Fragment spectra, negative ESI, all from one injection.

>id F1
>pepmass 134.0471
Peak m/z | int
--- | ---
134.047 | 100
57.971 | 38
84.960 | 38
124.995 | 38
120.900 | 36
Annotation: Composition C5H4N5-; not identified further. This scan alone may not settle the call. Some main peaks are unassigned, so the spectrum may be mixed. RT 14.6 min. Energy setting: 35.

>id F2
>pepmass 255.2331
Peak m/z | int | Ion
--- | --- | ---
59.013 | 100 | C2H3O2- loss of C14H28
255.232 | 57 | precursor
156.990 | 6 | 
Annotation: Composition C16H31O2-; not identified further. This scan alone may not settle the call. RT 14.6 min. Energy setting: 35.
Chance of each structure for C16H32O2 [M-H]-: Tetradecyl acetate, CCCCCCCCCCCCCCOC(C)=O: 0.20 | something else: 0.80

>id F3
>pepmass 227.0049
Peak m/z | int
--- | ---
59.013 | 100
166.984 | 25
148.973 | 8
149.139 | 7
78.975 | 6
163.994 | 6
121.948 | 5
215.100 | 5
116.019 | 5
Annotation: Mass differences fit C2H4O2 to 166.984. RT 14.6 min. Energy setting: 35.

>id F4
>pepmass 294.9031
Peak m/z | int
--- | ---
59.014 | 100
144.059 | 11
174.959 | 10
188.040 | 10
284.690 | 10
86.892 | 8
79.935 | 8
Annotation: Reads as salt cluster ion (C4H6O8ClK2-). This scan alone may not settle the call. RT 14.6 min. Energy setting: 35.

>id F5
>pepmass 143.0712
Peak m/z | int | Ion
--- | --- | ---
59.013 | 100 | C2H3O2- loss of C5H8O
80.916 | 7 | 
Annotation: Best ion formula, uncertain: C7H11O3-. The spectrum may be mixed. RT 14.6 min. Energy setting: 35.

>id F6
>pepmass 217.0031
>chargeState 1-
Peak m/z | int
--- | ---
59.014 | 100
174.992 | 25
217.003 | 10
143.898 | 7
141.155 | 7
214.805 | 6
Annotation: Mass differences fit C2H2O to 174.992. RT 14.7 min. Energy setting: 35.

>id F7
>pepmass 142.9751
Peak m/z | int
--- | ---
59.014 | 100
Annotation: Best ion formula, uncertain: C2H4ClO5-. Another ion of the same compound would help confirm this. The spectrum may be mixed. RT 14.7 min. Energy setting: 35.

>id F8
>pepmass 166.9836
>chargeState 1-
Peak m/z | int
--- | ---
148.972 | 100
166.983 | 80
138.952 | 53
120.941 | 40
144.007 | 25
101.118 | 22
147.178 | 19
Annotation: Reads as inorganic or metal-containing ion. This scan alone may not settle the call. RT 14.7 min. Energy setting: 35.

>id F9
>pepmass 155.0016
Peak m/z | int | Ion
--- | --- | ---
59.014 | 100 | C2H3O2- loss of CH4O3S
Annotation: Best ion formula, uncertain: C3H7O5S-. The call may need more than this one scan. RT 14.7 min. Energy setting: 35.
Chance of each structure for C3H8O5S [M-H]-: LLQ, O=S(=O)(O)CC(O)CO: 0.45 | 2,2-dihydroxypropane-1-sulfonic acid, CC(O)(O)CS(=O)(=O)O: 0.03 | something else: 0.52

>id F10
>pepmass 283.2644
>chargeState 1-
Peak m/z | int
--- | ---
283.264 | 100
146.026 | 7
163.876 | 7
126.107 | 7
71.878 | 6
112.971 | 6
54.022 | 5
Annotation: Best ion formula, uncertain: C18H35O2-. RT 14.7 min. Energy setting: 35.

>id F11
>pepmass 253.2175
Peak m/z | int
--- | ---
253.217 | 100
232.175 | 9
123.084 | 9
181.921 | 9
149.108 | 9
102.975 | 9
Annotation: Best ion formula, uncertain: C16H29O2-. This scan alone may not settle the call. RT 14.7 min. Energy setting: 35.

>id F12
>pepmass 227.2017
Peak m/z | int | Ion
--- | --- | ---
59.014 | 100 | C2H3O2- loss of C12H24
227.201 | 32 | precursor
166.983 | 22 | 
148.973 | 17 | 
173.971 | 6 | 
218.783 | 5 | 
204.848 | 5 | 
120.942 | 5 | 
77.932 | 5 | 
99.998 | 5 | 
Annotation: C14H27O2-; most likely C14H28O2 as [M-H]-. No structure assigned. This scan alone may not settle the call. The spectrum may be mixed. RT 14.7 min. Energy setting: 35.
Chance of each structure for C14H28O2 [M-H]-: Dodecyl acetate, CCCCCCCCCCCCOC(C)=O: 0.22 | something else: 0.78

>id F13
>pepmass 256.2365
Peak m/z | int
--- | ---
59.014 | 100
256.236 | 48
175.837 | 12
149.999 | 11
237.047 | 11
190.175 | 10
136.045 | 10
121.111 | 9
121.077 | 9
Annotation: C16H31O2-; most likely C16H32O2 as [M-H]-. No structure assigned. What was isolated is the M+1 isotope of that ion. RT 14.7 min. Energy setting: 35.

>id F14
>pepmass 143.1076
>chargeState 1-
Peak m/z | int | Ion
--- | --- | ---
59.013 | 100 | C2H3O2- loss of C6H12
143.107 | 24 | precursor
80.916 | 5 | 
Annotation: C8H15O2-; most likely C8H16O2 as [M-H]-. No structure assigned. RT 14.7 min. Energy setting: 35.
Chance of each structure for C8H16O2 [M-H]-: octanoate, CCCCCCCC(=O)O: 0.07 | Hexyl acetate, CCCCCCOC(C)=O: 0.07 | Valproic acid, CCCC(CCC)C(=O)O: 0.05 | 3,3-dimethylhexanoic acid, CCCC(C)(C)CC(=O)O: 0.03 | something else: 0.78

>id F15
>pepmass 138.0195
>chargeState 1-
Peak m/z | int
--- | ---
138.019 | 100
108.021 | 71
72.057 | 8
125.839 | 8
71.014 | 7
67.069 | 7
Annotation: C6H4NO3-; most likely C6H5NO3 as [M-H]-. No structure assigned. RT 14.7 min. Energy setting: 35.

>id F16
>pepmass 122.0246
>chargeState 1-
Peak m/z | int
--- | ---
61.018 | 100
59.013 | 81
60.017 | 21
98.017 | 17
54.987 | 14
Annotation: Best ion formula, uncertain: C6H4NO2-. This scan alone may not settle the call. RT 14.7 min. Energy setting: 35.

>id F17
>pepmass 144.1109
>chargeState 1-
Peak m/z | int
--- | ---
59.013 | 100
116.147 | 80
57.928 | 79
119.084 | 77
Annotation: Best ion formula, uncertain: C8H15O2-. What was isolated is the M+1 isotope of that ion. RT 14.7 min. Energy setting: 35.

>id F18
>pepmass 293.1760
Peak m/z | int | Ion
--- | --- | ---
221.154 | 100 | C14H21O2- loss of C3H4O2
236.105 | 73 | C13H16O4-•
220.147 | 59 | C14H20O2-•
96.969 | 40 | 
97.854 | 26 | 
149.955 | 24 | 
122.836 | 22 | 
145.077 | 22 | 
215.991 | 22 | 
Annotation: Composition C17H25O4-; not identified further. This scan alone may not settle the call. RT 14.7 min. Energy setting: 35.

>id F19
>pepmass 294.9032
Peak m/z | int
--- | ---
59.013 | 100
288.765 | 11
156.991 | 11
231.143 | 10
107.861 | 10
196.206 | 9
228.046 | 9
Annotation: Reads as salt cluster ion (C4H6O8ClK2-). This scan alone may not settle the call. RT 14.7 min. Energy setting: 35.

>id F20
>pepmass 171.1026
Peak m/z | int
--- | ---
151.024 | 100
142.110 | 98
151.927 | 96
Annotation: Best ion formula, uncertain: C9H15O3-. Some main peaks are unassigned, so the spectrum may be mixed. RT 14.7 min. Energy setting: 35.

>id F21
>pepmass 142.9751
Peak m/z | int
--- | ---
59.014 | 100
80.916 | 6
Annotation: Best ion formula, uncertain: C2H4ClO5-. Another ion of the same compound would help confirm this. The spectrum may be mixed. RT 14.7 min. Energy setting: 35.

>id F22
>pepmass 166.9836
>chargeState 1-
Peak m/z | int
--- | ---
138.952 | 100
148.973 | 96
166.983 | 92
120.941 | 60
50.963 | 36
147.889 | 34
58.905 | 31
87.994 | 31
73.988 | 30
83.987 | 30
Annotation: Reads as inorganic or metal-containing ion. RT 14.8 min. Energy setting: 35.

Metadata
Sample origin: Vibrio cholerae
Acquired on: Thermo Fusion Orbitrap
Method: hilic neg
Strain: N16961 background
Material: bacterial cells
Sample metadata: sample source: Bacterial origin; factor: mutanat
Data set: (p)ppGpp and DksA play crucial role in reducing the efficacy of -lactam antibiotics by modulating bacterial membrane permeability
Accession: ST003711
